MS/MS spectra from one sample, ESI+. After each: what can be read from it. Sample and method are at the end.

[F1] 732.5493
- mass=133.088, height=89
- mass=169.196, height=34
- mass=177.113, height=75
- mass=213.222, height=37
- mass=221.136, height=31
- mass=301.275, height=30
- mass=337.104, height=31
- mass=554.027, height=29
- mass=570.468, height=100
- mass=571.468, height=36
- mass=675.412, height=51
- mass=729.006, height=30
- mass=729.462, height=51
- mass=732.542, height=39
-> Tentative composition C36H78NO13+. Retention time: 11.8 min.

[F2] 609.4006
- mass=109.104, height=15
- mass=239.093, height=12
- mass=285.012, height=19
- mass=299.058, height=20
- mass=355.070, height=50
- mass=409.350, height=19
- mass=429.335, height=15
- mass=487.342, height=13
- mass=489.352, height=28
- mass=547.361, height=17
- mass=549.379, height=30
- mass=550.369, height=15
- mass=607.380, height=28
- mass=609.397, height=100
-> Mass differences fit C2H4O2 to 549.379, C6H12O6 to 429.335. No confident formula. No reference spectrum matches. Retention time: 12.1 min.

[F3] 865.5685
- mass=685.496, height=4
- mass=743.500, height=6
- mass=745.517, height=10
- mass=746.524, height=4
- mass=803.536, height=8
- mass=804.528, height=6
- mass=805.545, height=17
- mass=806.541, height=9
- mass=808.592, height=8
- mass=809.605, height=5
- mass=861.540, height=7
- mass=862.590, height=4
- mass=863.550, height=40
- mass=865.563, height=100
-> Mass differences fit C2H4O2 to 805.545. No confident formula. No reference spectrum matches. Retention time: 12.3 min.

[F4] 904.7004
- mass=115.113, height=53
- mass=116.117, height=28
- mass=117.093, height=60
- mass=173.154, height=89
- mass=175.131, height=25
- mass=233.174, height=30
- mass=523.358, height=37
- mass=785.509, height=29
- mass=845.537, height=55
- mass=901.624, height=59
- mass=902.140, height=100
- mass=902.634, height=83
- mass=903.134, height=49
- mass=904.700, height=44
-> Fragments with one fitting formula: 116.117 C5H14N3+, 115.113 C7H15O+. No confident formula. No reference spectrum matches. Retention time: 12.7 min.

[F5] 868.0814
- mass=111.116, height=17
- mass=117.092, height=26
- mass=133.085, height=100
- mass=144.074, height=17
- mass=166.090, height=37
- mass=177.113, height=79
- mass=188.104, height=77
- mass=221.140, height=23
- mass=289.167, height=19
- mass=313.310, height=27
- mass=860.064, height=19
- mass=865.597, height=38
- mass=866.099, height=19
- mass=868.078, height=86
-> Fragments with one fitting formula: 111.116 C8H15+. No confident formula. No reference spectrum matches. Retention time: 13.8 min.

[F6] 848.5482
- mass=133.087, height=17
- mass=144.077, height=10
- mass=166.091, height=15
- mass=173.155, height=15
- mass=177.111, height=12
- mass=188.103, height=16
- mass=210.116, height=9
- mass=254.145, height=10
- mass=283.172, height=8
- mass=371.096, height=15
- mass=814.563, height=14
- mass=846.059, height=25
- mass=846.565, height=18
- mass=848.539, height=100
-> Mass differences fit H2S to 814.563. Fragments with one fitting formula: 173.155 C10H21O2+. No confident formula. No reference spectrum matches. Retention time: 13.8 min.

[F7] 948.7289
- mass=117.091, height=17 "C6H13O2+"
- mass=131.070, height=10 "C6H11O3+"
- mass=133.085, height=87 "C6H13O3+"
- mass=177.112, height=58 "C8H17O4+"
- mass=197.226, height=8 "C14H29+"
- mass=221.143, height=25
- mass=265.164, height=10 "C12H25O6+"
- mass=297.312, height=9 "C20H41O+"
- mass=341.339, height=23 "C22H45O2+"
- mass=385.371, height=8
- mass=397.244, height=9 "C18H37O9+"
- mass=931.693, height=15 "C48H99O16+"
- mass=932.703, height=10
- mass=948.718, height=100 "precursor"
-> Tentative composition C48H102NO16+. (p = 0.67). Retention time: 14.3 min.

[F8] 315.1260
- mass=105.034, height=48 "C7H5O+"
- mass=106.038, height=13
- mass=106.989, height=9
- mass=109.099, height=5
- mass=149.059, height=100 "C9H9O2+"
- mass=150.062, height=14
- mass=151.063, height=6
- mass=189.937, height=7
- mass=211.882, height=5
- mass=230.883, height=7
- mass=237.928, height=6
- mass=239.918, height=7
- mass=242.921, height=6
- mass=244.057, height=7
-> Tentatively Diethylene glycol dibenzoate, O=C(OCCOCCOC(=O)c1ccccc1)c1ccccc1 (C18H18O5, [M+H]+). (p = 0.63). Retention time: 14.6 min.
Possible structures for C18H18O5 [M+H]+ (probability): Diethylene glycol dibenzoate, O=C(OCCOCCOC(=O)c1ccccc1)c1ccccc1 0.63 | not listed 0.37

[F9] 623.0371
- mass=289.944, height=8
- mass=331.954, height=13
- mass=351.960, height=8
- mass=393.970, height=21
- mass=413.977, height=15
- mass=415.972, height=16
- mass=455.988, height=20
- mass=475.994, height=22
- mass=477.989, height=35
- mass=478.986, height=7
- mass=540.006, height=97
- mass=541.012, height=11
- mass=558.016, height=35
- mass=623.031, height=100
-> Reads as inorganic or metal-containing ion. A better scan would help confirm this. (p = 0.78). Retention time: 18.0 min.

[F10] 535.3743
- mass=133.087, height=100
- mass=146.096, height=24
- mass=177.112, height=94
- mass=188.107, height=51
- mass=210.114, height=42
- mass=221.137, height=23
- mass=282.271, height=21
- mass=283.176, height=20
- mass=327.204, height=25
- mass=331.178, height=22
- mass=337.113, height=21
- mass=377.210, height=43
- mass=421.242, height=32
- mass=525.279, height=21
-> Tentative formulas, best first: C30H51N2O6+ (79% of fragment height). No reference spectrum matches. Retention time: 19.3 min.

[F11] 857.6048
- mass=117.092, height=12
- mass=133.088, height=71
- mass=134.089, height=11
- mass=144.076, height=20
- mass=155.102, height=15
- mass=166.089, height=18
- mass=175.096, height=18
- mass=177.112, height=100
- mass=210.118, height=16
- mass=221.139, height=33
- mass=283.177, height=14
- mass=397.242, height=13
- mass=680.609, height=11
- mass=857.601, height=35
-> No confident formula. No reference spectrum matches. Retention time: 19.5 min.

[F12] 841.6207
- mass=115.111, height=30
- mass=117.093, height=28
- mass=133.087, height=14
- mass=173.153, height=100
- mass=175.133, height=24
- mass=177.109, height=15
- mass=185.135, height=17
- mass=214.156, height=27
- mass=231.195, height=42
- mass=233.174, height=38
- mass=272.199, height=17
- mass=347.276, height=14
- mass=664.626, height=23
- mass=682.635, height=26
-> Fragments with one fitting formula: 117.093 C6H13O2+. No confident formula. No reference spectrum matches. Retention time: 19.6 min.

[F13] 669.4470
- mass=117.091, height=40 "C6H13O2+"
- mass=133.085, height=100
- mass=144.076, height=42
- mass=166.090, height=64
- mass=173.154, height=27 "C10H21O2+"
- mass=177.110, height=91
- mass=188.106, height=69
- mass=210.116, height=65
- mass=221.141, height=28
- mass=232.134, height=41
- mass=333.186, height=43
- mass=336.757, height=25
- mass=377.211, height=25
- mass=421.236, height=33
-> Tentative composition C35H67NaO8P+. Another ion of the same compound would help confirm this. (p = 0.88). Retention time: 20.0 min.

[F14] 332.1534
- mass=105.034, height=30 "C7H5O+"
- mass=149.060, height=100 "C9H9O2+"
- mass=150.061, height=17
- mass=151.063, height=3
- mass=216.883, height=3
- mass=232.917, height=2
- mass=245.088, height=2
- mass=251.834, height=2
- mass=253.835, height=3
- mass=275.918, height=4
- mass=286.885, height=3
- mass=295.087, height=3
- mass=297.072, height=2
- mass=314.245, height=3
-> Tentative composition C18H22NO5+. Another ion of the same compound would help confirm this. (p = 0.84). Retention time: 20.9 min.

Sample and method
Source given for the study: Colostethus panamansis
Acquired on: maXis
Setting: dorsal skin
Medium: R2A broth
Extract: ethyl acetate
Project: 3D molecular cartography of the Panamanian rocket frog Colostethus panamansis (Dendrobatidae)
